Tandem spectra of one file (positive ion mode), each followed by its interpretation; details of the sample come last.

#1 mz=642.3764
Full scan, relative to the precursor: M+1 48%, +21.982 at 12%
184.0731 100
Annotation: Tentative composition C33H57NO9P+. tR 2.5 min. Collision energy 30.
Peak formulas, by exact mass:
  184.0731 C5H15NO4P+

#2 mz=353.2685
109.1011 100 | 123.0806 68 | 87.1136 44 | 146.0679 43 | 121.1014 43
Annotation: The ion is C21H37O4+. A better scan would help confirm this. (p = 0.91) The spectrum may be mixed. tR 2.4 min. Collision energy 30.
Peak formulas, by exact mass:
  109.1011 C8H13+
  121.1014 C9H13+
  123.0806 C8H11O+
Ranked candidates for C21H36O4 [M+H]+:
  CCC=CC(CC)CC(C)CC1(CC)C=C(CC)C(CC(=O)O)OO1: 30%
  CCC=CC(CC)CC(C)CC1(CC)CC(C=CC(=O)O)(CC)OO1: 5%
  not listed: 65%

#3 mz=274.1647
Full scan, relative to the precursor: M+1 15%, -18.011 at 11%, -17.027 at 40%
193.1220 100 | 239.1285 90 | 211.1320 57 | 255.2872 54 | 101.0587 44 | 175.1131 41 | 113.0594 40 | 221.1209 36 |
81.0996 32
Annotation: Likely formula C13H20O5 ([M+NH4]+, ion C13H24NO5+). tR 2.5 min. Collision energy 30.

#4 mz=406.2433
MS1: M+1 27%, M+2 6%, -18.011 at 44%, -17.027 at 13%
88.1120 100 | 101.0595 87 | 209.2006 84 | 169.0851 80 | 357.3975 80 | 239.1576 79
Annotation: Tentative composition C19H36NO8+. A better scan would help confirm this. (p = 0.75). tR 2.5 min. Collision energy 30.
Peak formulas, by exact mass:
  101.0595 C5H9O2+
  169.0851 C9H13O3+

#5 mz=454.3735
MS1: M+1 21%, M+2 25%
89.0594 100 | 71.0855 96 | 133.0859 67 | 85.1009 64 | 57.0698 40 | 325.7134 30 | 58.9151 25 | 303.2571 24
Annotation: Tentatively CCCCCCCCCCCOCCOCCOCCOCCOCCOCCO or a related isomer (C23H48O7, [M+NH4]+). Likely class: Organooxygen compounds. (p = 0.62). tR 2.5 min. Collision energy 30.
Peak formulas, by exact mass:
  57.0698 C4H9+
  71.0855 C5H11+
  85.1009 C6H13+
  89.0594 C4H9O2+
  133.0859 C6H13O3+
Ranked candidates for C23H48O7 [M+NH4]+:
  CCCCCCCCCCCOCCOCCOCCOCCOCCOCCO: 62%
  not listed: 38%

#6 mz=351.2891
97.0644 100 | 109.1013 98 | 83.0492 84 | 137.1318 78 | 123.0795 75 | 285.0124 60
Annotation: Tentative composition C22H39O3+. A better scan would help confirm this. (p = 0.89) The spectrum may be mixed. tR 2.5 min. Collision energy 30.
Peak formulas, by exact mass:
  83.0492 C5H7O+
  97.0644 C6H9O+
  109.1013 C8H13+
  123.0795 C8H11O+
  137.1318 C10H17+

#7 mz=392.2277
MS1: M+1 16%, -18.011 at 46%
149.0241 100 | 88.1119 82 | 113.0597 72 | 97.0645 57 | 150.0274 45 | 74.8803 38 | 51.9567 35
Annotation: Tentative composition C18H34NO8+. A better scan would help confirm this. tR 2.5 min. Collision energy 30.

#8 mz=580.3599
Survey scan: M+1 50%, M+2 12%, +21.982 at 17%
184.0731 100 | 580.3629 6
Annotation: Likely formula C28H54NO9P ([M+H]+, ion C28H55NO9P+). A better scan would help confirm this. (p = 0.87). tR 2.5 min. Collision energy 30.
Peak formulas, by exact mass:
  184.0731 C5H15NO4P+
  580.3629 C28H55NO9P+ (precursor)

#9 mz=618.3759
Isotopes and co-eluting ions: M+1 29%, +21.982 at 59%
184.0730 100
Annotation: Tentative composition C31H57NO9P+. tR 2.5 min. Collision energy 30.
Peak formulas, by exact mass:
  184.0730 C5H15NO4P+

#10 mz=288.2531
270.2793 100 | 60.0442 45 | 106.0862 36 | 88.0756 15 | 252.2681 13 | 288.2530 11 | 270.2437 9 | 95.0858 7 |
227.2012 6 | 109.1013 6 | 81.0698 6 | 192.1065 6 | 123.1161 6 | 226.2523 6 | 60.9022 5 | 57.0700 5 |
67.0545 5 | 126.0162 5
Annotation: The ion is C16H34NO3+. The spectrum may be mixed. tR 2.5 min. Collision energy 30.

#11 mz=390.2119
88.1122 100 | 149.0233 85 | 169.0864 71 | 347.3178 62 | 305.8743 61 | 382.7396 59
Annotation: Tentative composition C18H32NO8+. A better scan would help confirm this. (p = 0.80) The spectrum may be mixed. tR 2.5 min. Collision energy 30.
Peak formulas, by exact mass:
  149.0233 C8H5O3+
  169.0864 C9H13O3+

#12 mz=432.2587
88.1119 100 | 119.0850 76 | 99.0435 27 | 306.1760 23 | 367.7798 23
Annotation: By mass alone: 119.0850 C9H11+, 99.0435 C5H7O2+, 88.1119 C5H14N+. The spectrum may be mixed. tR 2.5 min. Collision energy 30.

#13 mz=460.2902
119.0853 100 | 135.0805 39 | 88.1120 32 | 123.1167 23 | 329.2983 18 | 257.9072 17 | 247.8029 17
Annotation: Candidate ion formulas, none certain: C23H42NO8+ 0.54. Assuming C23H42NO8+: assigned ions: 135.0805 C9H11O+, 123.1167 C9H15+, 119.0853 C9H11+. The spectrum may be mixed. tR 2.5 min. Collision energy 30.

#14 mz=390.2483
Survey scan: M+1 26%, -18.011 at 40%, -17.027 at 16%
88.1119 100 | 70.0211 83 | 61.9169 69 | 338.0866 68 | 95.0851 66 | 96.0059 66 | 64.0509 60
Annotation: Tentative composition C19H36NO7+. A better scan would help confirm this. tR 2.5 min. Collision energy 30.

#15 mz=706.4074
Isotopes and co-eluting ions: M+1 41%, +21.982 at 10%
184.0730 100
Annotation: Tentative composition C38H61NO9P+. Another ion of the same compound would help confirm this. (p = 0.66). tR 2.5 min. Collision energy 30.
Peak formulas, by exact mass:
  184.0730 C5H15NO4P+

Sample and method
Sample origin: Caenorhabditis elegans
Mass spectrometer: Thermo Orbitrap ID-X Tribrid
Genotype: wild type
Material: whole worms (day 1 adults)
Time: day 1 adult
Medium: NGM plates with OP50, 51 mM NaCl
Method: positive mode lipidomics, C18
Sample: sample source: C.Elegans tissue
Data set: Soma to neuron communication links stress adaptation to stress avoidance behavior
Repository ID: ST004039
